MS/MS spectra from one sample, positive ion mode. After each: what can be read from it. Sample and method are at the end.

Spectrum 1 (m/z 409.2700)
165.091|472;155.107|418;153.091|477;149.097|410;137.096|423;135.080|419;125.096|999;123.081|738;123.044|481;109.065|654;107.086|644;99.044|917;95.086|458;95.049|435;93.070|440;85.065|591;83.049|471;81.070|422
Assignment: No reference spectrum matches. Formula: undetermined. Low-mass fragments fit 155.107 C9H15O2+, 149.097 C10H13O+, 137.096 C9H13O+, 109.065 C7H9O+, 107.086 C8H11+, 99.044 C5H7O2+, 95.086 C7H11+, 95.049 C6H7O+, 93.070 C7H9+, 85.065 C5H9O+, 83.049 C5H7O+, 81.070 C6H9+. tR 205 s.

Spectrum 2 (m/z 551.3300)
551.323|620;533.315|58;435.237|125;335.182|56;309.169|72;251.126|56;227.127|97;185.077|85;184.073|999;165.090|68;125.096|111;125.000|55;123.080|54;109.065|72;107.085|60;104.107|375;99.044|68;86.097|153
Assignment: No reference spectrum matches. Candidate ion formulas, none certain: C27H48N2NaO8+, score 0.13. Low-mass fragments fit 107.085 C8H11+, 104.107 C5H14NO+, 99.044 C5H7O2+, 86.097 C5H12N+. Possible markers: 104.107 (choline). tR 218 s.

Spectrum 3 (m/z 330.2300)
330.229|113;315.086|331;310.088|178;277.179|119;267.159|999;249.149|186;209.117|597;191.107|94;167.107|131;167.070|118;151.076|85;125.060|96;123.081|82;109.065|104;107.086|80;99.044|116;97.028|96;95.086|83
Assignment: Likely formula C17H28O5 ([M+NH4]+, ion C17H32NO5+). (p = 0.83). tR 162 s.
Annotated peaks: 95.086 = C7H11+; 97.028 = C5H5O2+; 99.044 = C5H7O2+; 107.086 = C8H11+; 109.065 = C7H9O+; 125.060 = C7H9O2+; 151.076 = C9H11O2+; 167.070 = C9H11O3+; 167.107 = C10H15O2+; 249.149 = C15H21O3+ (loss of C2H11NO2); 267.159 = C15H23O4+ (loss of C2H9NO); 277.179 = C17H25O3+ (loss of 2 H2O + NH3); 330.229 = C17H32NO5+ (precursor)
Structure candidates for C17H28O5 [M+NH4]+, most likely first: Arteether, CCOC1OC2OC3(C)CCC4C(C)CCC(C1C)C24OO3: 0.22; something else: 0.78

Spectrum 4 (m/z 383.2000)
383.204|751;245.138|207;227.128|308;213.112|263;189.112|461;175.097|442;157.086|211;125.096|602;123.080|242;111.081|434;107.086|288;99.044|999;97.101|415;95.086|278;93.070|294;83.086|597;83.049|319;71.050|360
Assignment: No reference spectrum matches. Candidate ion formulas, none certain: C19H31N2O4S+, score 0.46; C17H36O5PS+, score 0.09. Low-mass fragments fit 157.086 C8H13O3+, 107.086 C8H11+, 97.101 C7H13+, 95.086 C7H11+, 93.070 C7H9+, 83.086 C6H11+, 83.049 C5H7O+, 71.050 C4H7O+. tR 223 s.

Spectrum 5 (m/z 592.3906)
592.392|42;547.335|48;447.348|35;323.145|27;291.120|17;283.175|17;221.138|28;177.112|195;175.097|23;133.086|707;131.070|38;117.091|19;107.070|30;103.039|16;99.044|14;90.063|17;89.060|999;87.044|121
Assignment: Likely formula C26H54O13 ([M+NH4]+, ion C26H58NO13+). Likely class: Organooxygen compounds. (p = 0.77). tR 144 s.
Annotated peaks: 87.044 = C4H7O2+; 89.060 = C4H9O2+; 133.086 = C6H13O3+; 177.112 = C8H17O4+; 547.335 = C24H51O13+ (loss of C2H7N); 592.392 = C26H58NO13+ (precursor)
Structure candidates for C26H54O13 [M+NH4]+, most likely first: CCOCCOCCOCCOCCOCCOCCOCCOCCOCCOCCOCCOCCO: 0.43; OCCOCCOCCOCCOCCOCCCCOCCOCCOCCOCCOCCOCCO: 0.05; something else: 0.52

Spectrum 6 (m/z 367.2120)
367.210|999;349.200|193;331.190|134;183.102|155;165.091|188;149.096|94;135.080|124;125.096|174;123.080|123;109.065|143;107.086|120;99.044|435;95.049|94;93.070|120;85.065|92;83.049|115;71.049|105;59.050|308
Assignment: Composition C20H31O6+; not identified further. This scan alone may not settle the call. (p = 0.95). tR 189 s.
Annotated peaks: 59.050 = C3H7O+; 71.049 = C4H7O+; 83.049 = C5H7O+; 85.065 = C5H9O+; 93.070 = C7H9+; 95.049 = C6H7O+; 99.044 = C5H7O2+; 107.086 = C8H11+; 109.065 = C7H9O+; 149.096 = C10H13O+; 165.091 = C10H13O2+; 183.102 = C10H15O3+; 331.190 = C20H27O4+ (loss of 2 H2O); 349.200 = C20H29O5+ (loss of H2O); 367.210 = C20H31O6+ (precursor)

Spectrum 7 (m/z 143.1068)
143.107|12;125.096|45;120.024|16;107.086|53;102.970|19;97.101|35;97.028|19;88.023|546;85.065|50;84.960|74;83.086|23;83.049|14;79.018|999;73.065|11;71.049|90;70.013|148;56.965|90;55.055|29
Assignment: Likely formula C8H14O2 ([M+H]+, ion C8H15O2+). Some main peaks are unassigned, so the spectrum may be mixed. tR 195 s.

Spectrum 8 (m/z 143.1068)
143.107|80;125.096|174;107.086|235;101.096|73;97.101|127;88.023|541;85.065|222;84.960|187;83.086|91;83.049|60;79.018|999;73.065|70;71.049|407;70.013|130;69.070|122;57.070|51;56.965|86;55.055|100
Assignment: Likely formula C8H14O2 ([M+H]+, ion C8H15O2+). Some main peaks are unassigned, so the spectrum may be mixed. tR 152 s.

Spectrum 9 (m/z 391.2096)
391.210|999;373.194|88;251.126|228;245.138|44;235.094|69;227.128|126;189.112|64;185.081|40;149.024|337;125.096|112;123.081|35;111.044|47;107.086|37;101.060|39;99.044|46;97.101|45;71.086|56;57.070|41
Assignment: Likely formula C20H32O6 ([M+Na]+, ion C20H32NaO6+). (p = 0.75). tR 202 s.
Annotated peaks: 57.070 = C4H9+; 71.086 = C5H11+; 97.101 = C7H13+; 99.044 = C5H7O2+; 101.060 = C5H9O2+; 107.086 = C8H11+; 111.044 = C6H7O2+; 149.024 = C8H5O3+; 185.081 = C9H13O4+; 189.112 = C9H17O4+; 227.128 = C12H19O4+; 235.094 = C11H16NaO4+; 245.138 = C12H21O5+; 251.126 = C12H20NaO4+; 391.210 = C20H32NaO6+ (precursor)

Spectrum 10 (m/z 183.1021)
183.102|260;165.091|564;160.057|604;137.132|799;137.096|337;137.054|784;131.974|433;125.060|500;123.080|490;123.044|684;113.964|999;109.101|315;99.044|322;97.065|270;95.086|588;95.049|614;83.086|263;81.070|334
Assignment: Composition C10H15O3+; not identified further. (p = 0.98). tR 180 s.
Annotated peaks: 81.070 = C6H9+; 83.086 = C6H11+; 95.049 = C6H7O+ (loss of C4H8O2); 95.086 = C7H11+ (loss of C3H4O3); 97.065 = C6H9O+ (loss of C4H6O2); 99.044 = C5H7O2+ (loss of C5H8O); 109.101 = C8H13+ (loss of C2H2O3); 123.044 = C7H7O2+ (loss of C3H8O); 125.060 = C7H9O2+ (loss of C3H6O); 137.096 = C9H13O+ (loss of CH2O2); 165.091 = C10H13O2+ (loss of H2O); 183.102 = C10H15O3+ (precursor)

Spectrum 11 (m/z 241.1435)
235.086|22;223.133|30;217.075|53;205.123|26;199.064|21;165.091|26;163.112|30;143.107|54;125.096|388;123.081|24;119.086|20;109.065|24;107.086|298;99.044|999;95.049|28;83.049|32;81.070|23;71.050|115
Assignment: Likely formula C13H20O4 ([M+H]+, ion C13H21O4+). (p = 0.84). tR 142 s.
Annotated peaks: 71.050 = C4H7O+; 99.044 = C5H7O2+; 107.086 = C8H11+; 143.107 = C8H15O2+ (loss of C5H6O2)
Structure candidates for C13H20O4 [M+H]+, most likely first: 6,6-dimethylundecane-2,5,7,10-tetrone, CC(=O)CCC(=O)C(C)(C)C(=O)CCC(C)=O (in silico): 0.13; tridecane-2,5,9,12-tetrone, CC(=O)CCC(=O)CCCC(=O)CCC(C)=O: 0.08; CC12CCC3(OO1)C(C)(C)CCC(=O)C3(C)O2: 0.03; something else: 0.76

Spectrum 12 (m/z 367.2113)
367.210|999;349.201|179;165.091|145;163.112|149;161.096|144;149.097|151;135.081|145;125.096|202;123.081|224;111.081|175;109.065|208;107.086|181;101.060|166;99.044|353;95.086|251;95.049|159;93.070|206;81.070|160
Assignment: Composition C20H31O6+; not identified further. This scan alone may not settle the call. (p = 0.96). tR 221 s.
Annotated peaks: 81.070 = C6H9+; 93.070 = C7H9+; 95.049 = C6H7O+; 95.086 = C7H11+; 99.044 = C5H7O2+; 101.060 = C5H9O2+; 107.086 = C8H11+; 109.065 = C7H9O+; 111.081 = C7H11O+; 149.097 = C10H13O+; 161.096 = C11H13O+; 163.112 = C11H15O+; 165.091 = C10H13O2+; 349.201 = C20H29O5+ (loss of H2O); 367.210 = C20H31O6+ (precursor)

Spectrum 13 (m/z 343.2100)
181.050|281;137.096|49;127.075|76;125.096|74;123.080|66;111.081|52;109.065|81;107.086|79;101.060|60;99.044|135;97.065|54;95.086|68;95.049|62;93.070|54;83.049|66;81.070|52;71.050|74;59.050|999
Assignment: Likely formula C18H30O6 ([M+H]+, ion C18H31O6+). (p = 0.81). tR 190 s.
Annotated peaks: 59.050 = C3H7O+; 71.050 = C4H7O+; 81.070 = C6H9+; 83.049 = C5H7O+; 93.070 = C7H9+; 95.049 = C6H7O+; 95.086 = C7H11+; 97.065 = C6H9O+; 99.044 = C5H7O2+; 101.060 = C5H9O2+; 107.086 = C8H11+; 109.065 = C7H9O+; 111.081 = C7H11O+; 127.075 = C7H11O2+; 137.096 = C9H13O+; 181.050 = C9H9O4+

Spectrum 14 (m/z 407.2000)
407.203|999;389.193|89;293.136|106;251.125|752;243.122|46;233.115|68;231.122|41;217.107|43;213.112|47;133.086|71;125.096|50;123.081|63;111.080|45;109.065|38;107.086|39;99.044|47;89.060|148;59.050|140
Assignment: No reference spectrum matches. Formula: undetermined. Low-mass fragments fit 109.065 C7H9O+, 107.086 C8H11+, 99.044 C5H7O2+, 89.060 C4H9O2+, 59.050 C3H7O+. Possible markers: 89.060 (polyethylene glycol unit). tR 195 s.

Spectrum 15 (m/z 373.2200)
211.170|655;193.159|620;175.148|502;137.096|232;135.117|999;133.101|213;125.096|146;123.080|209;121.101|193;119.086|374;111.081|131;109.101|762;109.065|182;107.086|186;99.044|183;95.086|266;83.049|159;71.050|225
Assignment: Likely formula C19H32O7 ([M+H]+, ion C19H33O7+). Likely class: Fatty Acyls. (p = 0.94). tR 165 s.
Annotated peaks: 71.050 = C4H7O+; 83.049 = C5H7O+; 95.086 = C7H11+; 99.044 = C5H7O2+; 107.086 = C8H11+; 109.065 = C7H9O+; 109.101 = C8H13+; 111.081 = C7H11O+; 119.086 = C9H11+; 133.101 = C10H13+; 135.117 = C10H15+; 137.096 = C9H13O+; 175.148 = C13H19+; 193.159 = C13H21O+; 211.170 = C13H23O2+
Structure candidates for C19H32O7 [M+H]+, most likely first: CC1=CC(=O)CC(C)(C)C1CCC(C)OC1OC(CO)C(O)C(O)C1O: 0.12; something else: 0.88

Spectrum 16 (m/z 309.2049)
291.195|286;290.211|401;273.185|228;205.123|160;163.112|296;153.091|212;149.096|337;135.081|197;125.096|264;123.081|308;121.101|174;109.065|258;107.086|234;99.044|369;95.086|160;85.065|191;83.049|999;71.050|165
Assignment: Tentative composition C18H29O4+. This scan alone may not settle the call. (p = 0.88). tR 208 s.
Annotated peaks: 71.050 = C4H7O+; 83.049 = C5H7O+; 85.065 = C5H9O+; 95.086 = C7H11+; 99.044 = C5H7O2+; 107.086 = C8H11+; 109.065 = C7H9O+; 149.096 = C10H13O+; 153.091 = C9H13O2+; 163.112 = C11H15O+; 205.123 = C13H17O2+; 273.185 = C18H25O2+ (loss of 2 H2O); 291.195 = C18H27O3+ (loss of H2O)
Structure candidates, most likely first: CCCCCC(=O)C=CC1CCC(=O)C1CCCCC(=O)O as [M+H]+ (in silico): 0.08; CCCCCC(=O)CCC1C(O)CC(O)C1CC=CCC(=O)O as [M+H-H2O]+: 0.07; CCCCCC(=O)CCC1C(=O)C=CC1CCCCC(=O)O as [M+H]+ (in silico): 0.03; something else: 0.82

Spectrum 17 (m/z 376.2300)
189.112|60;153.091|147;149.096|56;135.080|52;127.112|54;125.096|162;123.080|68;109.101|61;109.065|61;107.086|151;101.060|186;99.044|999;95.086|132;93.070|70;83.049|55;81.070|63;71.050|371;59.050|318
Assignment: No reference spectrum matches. Candidate ion formulas, none certain: C16H35NNaO7+, score 0.75; C22H34NO2S+, score 0.23. Top candidate: [M+Na]+ of C16H35NO7. Assuming C16H35NNaO7+: peaks explained: 189.112 C9H17O4+, 153.091 C9H13O2+, 149.096 C10H13O+, 127.112 C8H15O+, 109.101 C8H13+, 109.065 C7H9O+, 107.086 C8H11+, 101.060 C5H9O2+, 99.044 C5H7O2+, 95.086 C7H11+, 93.070 C7H9+, 83.049 C5H7O+, 81.070 C6H9+, 71.050 C4H7O+, 59.050 C3H7O+. tR 220 s.

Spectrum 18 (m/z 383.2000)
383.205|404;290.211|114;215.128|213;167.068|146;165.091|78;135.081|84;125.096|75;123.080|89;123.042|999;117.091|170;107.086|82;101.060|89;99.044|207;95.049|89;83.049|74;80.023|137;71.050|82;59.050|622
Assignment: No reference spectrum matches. Formula: undetermined. Low-mass fragments fit 107.086 C8H11+, 101.060 C5H9O2+, 99.044 C5H7O2+, 83.049 C5H7O+, 71.050 C4H7O+, 59.050 C3H7O+. tR 191 s.

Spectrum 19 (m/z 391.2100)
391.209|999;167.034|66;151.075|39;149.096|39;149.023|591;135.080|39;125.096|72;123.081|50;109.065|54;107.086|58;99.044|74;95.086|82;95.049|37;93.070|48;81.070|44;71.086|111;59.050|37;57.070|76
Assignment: Tentative composition C20H32NaO6+. (p = 0.67). tR 220 s.
Annotated peaks: 57.070 = C4H9+; 59.050 = C3H7O+; 71.086 = C5H11+; 81.070 = C6H9+; 93.070 = C7H9+; 95.049 = C6H7O+; 95.086 = C7H11+; 99.044 = C5H7O2+; 107.086 = C8H11+; 109.065 = C7H9O+; 149.023 = C8H5O3+; 149.096 = C10H13O+; 151.075 = C9H11O2+; 167.034 = C8H7O4+; 391.209 = C20H32NaO6+ (precursor)

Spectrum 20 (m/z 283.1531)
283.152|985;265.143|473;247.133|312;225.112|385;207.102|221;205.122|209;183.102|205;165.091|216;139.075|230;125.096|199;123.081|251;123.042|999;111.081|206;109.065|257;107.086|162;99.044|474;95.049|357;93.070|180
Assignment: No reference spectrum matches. Formula: undetermined. Precursor loses H2O to 265.143, 2 H2O to 247.133. Low-mass fragments fit 111.081 C7H11O+, 109.065 C7H9O+, 107.086 C8H11+, 99.044 C5H7O2+, 95.049 C6H7O+, 93.070 C7H9+. tR 141 s.

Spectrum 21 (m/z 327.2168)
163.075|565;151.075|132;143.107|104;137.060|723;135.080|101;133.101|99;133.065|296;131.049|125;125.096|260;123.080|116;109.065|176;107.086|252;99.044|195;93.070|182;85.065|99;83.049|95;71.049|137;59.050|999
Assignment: Likely formula C18H30O5 ([M+H]+, ion C18H31O5+). (p = 0.82). tR 174 s.
Annotated peaks: 59.050 = C3H7O+; 71.049 = C4H7O+; 83.049 = C5H7O+; 85.065 = C5H9O+; 93.070 = C7H9+; 99.044 = C5H7O2+; 107.086 = C8H11+; 109.065 = C7H9O+; 131.049 = C9H7O+; 133.065 = C9H9O+; 133.101 = C10H13+; 137.060 = C8H9O2+; 143.107 = C8H15O2+; 151.075 = C9H11O2+; 163.075 = C10H11O2+

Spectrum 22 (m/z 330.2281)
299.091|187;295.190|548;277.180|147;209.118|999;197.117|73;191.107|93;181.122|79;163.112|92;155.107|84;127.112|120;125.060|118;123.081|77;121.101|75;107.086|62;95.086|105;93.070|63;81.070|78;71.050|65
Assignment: Likely formula C17H28O5 ([M+NH4]+, ion C17H32NO5+). Some main peaks are unassigned, so the spectrum may be mixed. tR 209 s.

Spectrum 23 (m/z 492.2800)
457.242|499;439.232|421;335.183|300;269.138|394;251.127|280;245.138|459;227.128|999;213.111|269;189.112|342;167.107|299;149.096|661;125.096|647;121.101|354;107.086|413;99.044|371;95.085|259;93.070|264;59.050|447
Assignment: Likely formula C23H38O10 ([M+NH4]+, ion C23H42NO10+). (p = 0.89). tR 220 s.
Annotated peaks: 59.050 = C3H7O+; 93.070 = C7H9+; 95.085 = C7H11+; 99.044 = C5H7O2+; 107.086 = C8H11+; 149.096 = C10H13O+; 167.107 = C10H15O2+; 189.112 = C9H17O4+; 227.128 = C12H19O4+; 245.138 = C12H21O5+; 269.138 = C14H21O5+; 439.232 = C23H35O8+ (loss of 2 H2O + NH3); 457.242 = C23H37O9+ (loss of H2O + NH3)

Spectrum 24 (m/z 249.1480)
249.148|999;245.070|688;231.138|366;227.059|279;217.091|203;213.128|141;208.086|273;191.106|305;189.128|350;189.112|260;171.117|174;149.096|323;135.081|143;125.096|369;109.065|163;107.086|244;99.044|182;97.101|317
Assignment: Composition C15H21O3+; not identified further. (p = 0.95). tR 165 s.
Annotated peaks: 97.101 = C7H13+; 99.044 = C5H7O2+; 107.086 = C8H11+; 109.065 = C7H9O+; 149.096 = C10H13O+; 171.117 = C13H15+ (loss of C2H6O3); 189.128 = C13H17O+ (loss of C2H4O2); 191.106 = C12H15O2+ (loss of C3H6O); 213.128 = C15H17O+ (loss of 2 H2O); 231.138 = C15H19O2+ (loss of H2O); 249.148 = C15H21O3+ (precursor)

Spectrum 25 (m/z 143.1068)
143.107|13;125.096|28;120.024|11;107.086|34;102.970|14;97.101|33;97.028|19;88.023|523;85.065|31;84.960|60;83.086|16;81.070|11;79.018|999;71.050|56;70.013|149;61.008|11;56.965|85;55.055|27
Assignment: Likely formula C8H14O2 ([M+H]+, ion C8H15O2+). Some main peaks are unassigned, so the spectrum may be mixed. tR 213 s.

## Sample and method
Organism: Homo sapiens
Instrument: Q Exactive
Sample metadata: material: oral cavity; extract: ethanol-water (9:1); clinical group: healthy; method: C18 positive ESI, Q Exactive
Study: Amerindians UrbanizationGradient
MassIVE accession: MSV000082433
